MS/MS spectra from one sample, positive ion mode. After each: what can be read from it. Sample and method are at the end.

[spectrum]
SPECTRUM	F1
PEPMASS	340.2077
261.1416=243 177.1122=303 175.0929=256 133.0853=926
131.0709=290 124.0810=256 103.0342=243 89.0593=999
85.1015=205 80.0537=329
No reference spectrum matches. No formula scored well. Small ions: 89.0593 C4H9O2+, 85.1015 C6H13+. Retention 0.8 min.

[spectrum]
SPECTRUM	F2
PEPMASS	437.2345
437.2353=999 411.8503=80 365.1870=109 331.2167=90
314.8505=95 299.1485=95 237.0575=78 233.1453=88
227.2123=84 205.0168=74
Best ion formula, uncertain: C18H38NaO10+. Another ion of the same compound would help confirm this. Retention 1.1 min.

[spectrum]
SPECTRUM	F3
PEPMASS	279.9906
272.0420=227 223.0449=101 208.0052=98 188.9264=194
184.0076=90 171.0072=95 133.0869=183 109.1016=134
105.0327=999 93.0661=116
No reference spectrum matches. No formula scored well. Losses from the precursor: C3H9NO2 to 188.9264. Retention 1.3 min.

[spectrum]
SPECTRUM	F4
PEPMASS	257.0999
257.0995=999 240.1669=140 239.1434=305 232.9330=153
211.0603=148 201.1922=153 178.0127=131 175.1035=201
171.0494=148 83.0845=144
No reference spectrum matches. No formula scored well. Small ions: 83.0845 C6H11+. Retention 1.5 min.

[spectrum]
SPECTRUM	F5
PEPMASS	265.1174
218.9696=123 162.1254=148 147.0729=367 136.1033=130
130.0490=999 [C5H8NO3+ (C8H9NO lost)] 115.0864=136 [C5H11N2O+ (C8H6O3 lost)] 95.0879=102 91.0532=441 [C7H7+ (C6H10N2O4 lost)]
84.0421=170 81.0750=130
Tentatively Phenylacetylglutamine, NC(=O)CCC(NC(=O)Cc1ccccc1)C(=O)O or a related isomer (C13H16N2O4, [M+H]+). Retention 1.6 min.
Candidates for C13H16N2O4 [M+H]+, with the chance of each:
- Phenylacetylglutamine, NC(=O)CCC(NC(=O)Cc1ccccc1)C(=O)O: 0.39
- something else: 0.61

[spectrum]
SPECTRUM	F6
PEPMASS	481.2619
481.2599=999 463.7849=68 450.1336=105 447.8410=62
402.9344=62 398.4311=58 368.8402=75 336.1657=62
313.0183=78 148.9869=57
Composition C20H42NaO11+; not identified further. Another ion of the same compound would help confirm this. Retention 2.1 min.

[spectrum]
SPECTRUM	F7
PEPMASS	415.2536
415.2538=153 [C18H39O10+ (precursor)] 371.2237=70 239.1518=61 178.1192=64
177.1122=283 [C8H17O4+ from *CCOCCOCCOCCO] 175.0906=46 134.0886=67 133.0855=999 [C6H13O3+ from *CCOCCOCCO]
107.0687=54 89.0591=874 [C4H9O2+ from *CCOCCO]
Likely Nonaethylene glycol, OCCOCCOCCOCCOCCOCCOCCOCCOCCO (C18H38O10, [M+H]+). Class: Organooxygen compounds. A better scan would help confirm this. Retention 2.3 min.
Candidates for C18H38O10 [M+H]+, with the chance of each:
- Nonaethylene glycol, OCCOCCOCCOCCOCCOCCOCCOCCOCCO: 0.90
- something else: 0.10

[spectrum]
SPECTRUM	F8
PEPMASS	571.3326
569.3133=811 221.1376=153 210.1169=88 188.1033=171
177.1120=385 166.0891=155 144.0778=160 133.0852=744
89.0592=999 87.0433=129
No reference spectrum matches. No formula scored well. Small ions: 89.0592 C4H9O2+, 87.0433 C4H7O2+. Retention 2.8 min.

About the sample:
Sample origin: Homo sapiens
Acquired on: maXis
Material: feces (swab extract)
Extract: 90% ethanol-water
Dataset: AMG Veg 500 09222016
